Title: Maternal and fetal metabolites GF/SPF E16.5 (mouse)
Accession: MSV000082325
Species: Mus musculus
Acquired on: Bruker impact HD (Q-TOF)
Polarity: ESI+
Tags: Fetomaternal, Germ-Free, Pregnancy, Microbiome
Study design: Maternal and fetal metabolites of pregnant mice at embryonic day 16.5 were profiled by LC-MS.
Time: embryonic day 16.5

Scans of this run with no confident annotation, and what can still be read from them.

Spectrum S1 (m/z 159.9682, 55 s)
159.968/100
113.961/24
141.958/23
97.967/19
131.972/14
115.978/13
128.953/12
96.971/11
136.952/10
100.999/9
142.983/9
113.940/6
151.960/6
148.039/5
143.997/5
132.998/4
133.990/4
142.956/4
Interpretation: Reads as inorganic or metal-containing ion. This scan alone may not settle the call.

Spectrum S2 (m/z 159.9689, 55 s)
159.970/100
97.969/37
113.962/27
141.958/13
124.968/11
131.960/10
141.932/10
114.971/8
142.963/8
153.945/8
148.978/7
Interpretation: Reads as inorganic or metal-containing ion. This scan alone may not settle the call.

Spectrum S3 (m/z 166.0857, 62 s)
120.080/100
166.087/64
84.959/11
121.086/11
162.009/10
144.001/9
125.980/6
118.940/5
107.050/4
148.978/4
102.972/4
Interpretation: C9H11NO2, seen as [M+H]+; assigned to Phenylalanine, NC(Cc1ccccc1)C(=O)O. Class: Carboxylic acids and derivatives. This scan alone may not settle the call.
Structure candidates for C9H11NO2 [M+H]+, most likely first: Phenylalanine, NC(Cc1ccccc1)C(=O)O, p=91% | something else, p=9%
Fragment ions: 107.050 C7H7O+ | 120.080 C8H10N+ phenylalanine immonium | 166.087 C9H12NO2+ precursor

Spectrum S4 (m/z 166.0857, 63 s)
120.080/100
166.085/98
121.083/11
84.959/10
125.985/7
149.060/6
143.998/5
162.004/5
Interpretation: Likely Phenylalanine, NC(Cc1ccccc1)C(=O)O (C9H11NO2, [M+H]+). This scan alone may not settle the call.
Structure candidates for C9H11NO2 [M+H]+, most likely first: Phenylalanine, NC(Cc1ccccc1)C(=O)O, p=82% | something else, p=18%
Fragment ions: 120.080 C8H10N+ phenylalanine immonium | 149.060 C9H9O2+ | 166.085 C9H12NO2+ precursor

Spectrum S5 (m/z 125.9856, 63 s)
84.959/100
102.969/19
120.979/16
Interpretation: Probably not a sample metabolite as such: calcium adduct ion, CaC3H4NO2+.

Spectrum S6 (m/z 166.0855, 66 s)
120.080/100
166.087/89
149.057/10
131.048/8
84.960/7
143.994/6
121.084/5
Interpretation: Best ion formula, uncertain: C9H12NO2+. This scan alone may not settle the call.
Structure candidates, most likely first: Cinnamic acid, O=C(O)C=Cc1ccccc1 as [M+NH4]+, p=24% | Phenylalanine, NC(Cc1ccccc1)C(=O)O as [M+H]+, p=6% | something else, p=70%
Fragment ions: 120.080 C8H10N+ | 131.048 C9H7O+ | 166.087 C9H12NO2+ precursor

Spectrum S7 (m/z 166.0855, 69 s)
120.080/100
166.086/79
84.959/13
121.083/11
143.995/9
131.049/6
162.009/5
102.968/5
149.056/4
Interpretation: Best ion formula, uncertain: C9H12NO2+. This scan alone may not settle the call.
Structure candidates, most likely first: Cinnamic acid, O=C(O)C=Cc1ccccc1 as [M+NH4]+, p=24% | Phenylalanine, NC(Cc1ccccc1)C(=O)O as [M+H]+, p=6% | something else, p=70%
Fragment ions: 120.080 C8H10N+ | 131.049 C9H7O+ | 166.086 C9H12NO2+ precursor

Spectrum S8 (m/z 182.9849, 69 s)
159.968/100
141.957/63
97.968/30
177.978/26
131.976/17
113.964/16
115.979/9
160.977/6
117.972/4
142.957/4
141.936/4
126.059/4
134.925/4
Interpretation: Reads as inorganic or metal-containing ion.

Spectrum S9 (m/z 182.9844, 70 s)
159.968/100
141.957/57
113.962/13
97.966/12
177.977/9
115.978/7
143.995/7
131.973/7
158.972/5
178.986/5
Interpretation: Reads as inorganic or metal-containing ion.

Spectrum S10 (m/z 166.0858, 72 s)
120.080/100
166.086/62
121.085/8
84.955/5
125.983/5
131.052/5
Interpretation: Best ion formula, uncertain: C9H12NO2+. This scan alone may not settle the call.
Structure candidates, most likely first: Cinnamic acid, O=C(O)C=Cc1ccccc1 as [M+NH4]+, p=21% | Phenylalanine, NC(Cc1ccccc1)C(=O)O as [M+H]+, p=5% | something else, p=74%
Fragment ions: 120.080 C8H10N+ | 166.086 C9H12NO2+ precursor

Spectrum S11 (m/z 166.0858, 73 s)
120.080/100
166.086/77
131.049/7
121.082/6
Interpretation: Best ion formula, uncertain: C9H12NO2+. This scan alone may not settle the call.
Structure candidates, most likely first: Cinnamic acid, O=C(O)C=Cc1ccccc1 as [M+NH4]+, p=21% | Phenylalanine, NC(Cc1ccccc1)C(=O)O as [M+H]+, p=5% | something else, p=74%
Fragment ions: 120.080 C8H10N+ | 131.049 C9H7O+ | 166.086 C9H12NO2+ precursor

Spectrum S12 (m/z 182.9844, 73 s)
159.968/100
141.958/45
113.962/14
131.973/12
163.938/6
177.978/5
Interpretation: Reads as inorganic or metal-containing ion.

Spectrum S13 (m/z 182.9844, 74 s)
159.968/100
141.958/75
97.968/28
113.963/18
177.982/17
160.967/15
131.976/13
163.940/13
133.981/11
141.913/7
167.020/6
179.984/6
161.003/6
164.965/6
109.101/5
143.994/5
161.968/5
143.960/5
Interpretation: Reads as inorganic or metal-containing ion.

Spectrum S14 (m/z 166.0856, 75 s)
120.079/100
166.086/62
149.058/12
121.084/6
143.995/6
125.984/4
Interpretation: Best ion formula, uncertain: C9H12NO2+. This scan alone may not settle the call.

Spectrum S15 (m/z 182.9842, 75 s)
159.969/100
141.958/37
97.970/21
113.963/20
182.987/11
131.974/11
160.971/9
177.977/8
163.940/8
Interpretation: Reads as inorganic or metal-containing ion.

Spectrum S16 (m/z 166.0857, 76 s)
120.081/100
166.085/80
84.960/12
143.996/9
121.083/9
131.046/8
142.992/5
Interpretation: Tentatively Phenylalanine, NC(Cc1ccccc1)C(=O)O (C9H11NO2, [M+H]+). This scan alone may not settle the call.
Structure candidates for C9H11NO2 [M+H]+, most likely first: Phenylalanine, NC(Cc1ccccc1)C(=O)O, p=62% | something else, p=38%
Fragment ions: 120.081 C8H10N+ | 166.085 C9H12NO2+ precursor

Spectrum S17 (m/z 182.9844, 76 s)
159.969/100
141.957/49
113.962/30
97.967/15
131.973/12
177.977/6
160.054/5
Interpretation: Reads as inorganic or metal-containing ion.

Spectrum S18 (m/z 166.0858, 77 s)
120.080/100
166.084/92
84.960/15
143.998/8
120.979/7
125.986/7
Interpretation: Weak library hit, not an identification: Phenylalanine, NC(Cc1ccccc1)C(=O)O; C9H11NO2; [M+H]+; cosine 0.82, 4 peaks. Candidate ion formulas, none certain: C9H12NO2+, score 0.18. Precursor loses CH2O2 to 120.080.

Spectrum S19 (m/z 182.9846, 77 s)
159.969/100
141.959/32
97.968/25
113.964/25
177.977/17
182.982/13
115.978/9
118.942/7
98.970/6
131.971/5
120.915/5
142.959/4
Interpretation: Reads as inorganic or metal-containing ion.

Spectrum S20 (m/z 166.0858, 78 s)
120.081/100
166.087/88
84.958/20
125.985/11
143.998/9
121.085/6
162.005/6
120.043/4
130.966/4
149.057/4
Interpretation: Tentatively Phenylalanine, NC(Cc1ccccc1)C(=O)O (C9H11NO2, [M+H]+). This scan alone may not settle the call.
Structure candidates for C9H11NO2 [M+H]+, most likely first: Phenylalanine, NC(Cc1ccccc1)C(=O)O, p=54% | something else, p=46%
Fragment ions: 120.081 C8H10N+ | 166.087 C9H12NO2+ precursor

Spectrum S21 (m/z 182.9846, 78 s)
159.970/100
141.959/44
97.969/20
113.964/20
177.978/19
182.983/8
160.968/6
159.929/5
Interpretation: Reads as inorganic or metal-containing ion.

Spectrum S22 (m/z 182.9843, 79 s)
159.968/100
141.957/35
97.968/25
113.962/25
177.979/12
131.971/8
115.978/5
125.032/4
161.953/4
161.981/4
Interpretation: Reads as inorganic or metal-containing ion.

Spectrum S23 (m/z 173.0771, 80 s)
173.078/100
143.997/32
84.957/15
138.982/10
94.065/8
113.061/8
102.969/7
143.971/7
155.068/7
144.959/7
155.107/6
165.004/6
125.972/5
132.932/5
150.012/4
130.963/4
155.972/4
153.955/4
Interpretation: Not annotated.

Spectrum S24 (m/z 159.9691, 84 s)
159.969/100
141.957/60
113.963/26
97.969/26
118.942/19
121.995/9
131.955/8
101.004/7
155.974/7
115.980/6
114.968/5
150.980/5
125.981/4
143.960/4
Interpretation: Reads as inorganic or metal-containing ion.

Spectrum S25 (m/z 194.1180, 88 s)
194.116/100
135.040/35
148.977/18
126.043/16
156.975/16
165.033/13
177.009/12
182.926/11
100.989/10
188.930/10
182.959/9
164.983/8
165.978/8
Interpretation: Best ion formula, uncertain: C11H16NO2+. This scan alone may not settle the call.
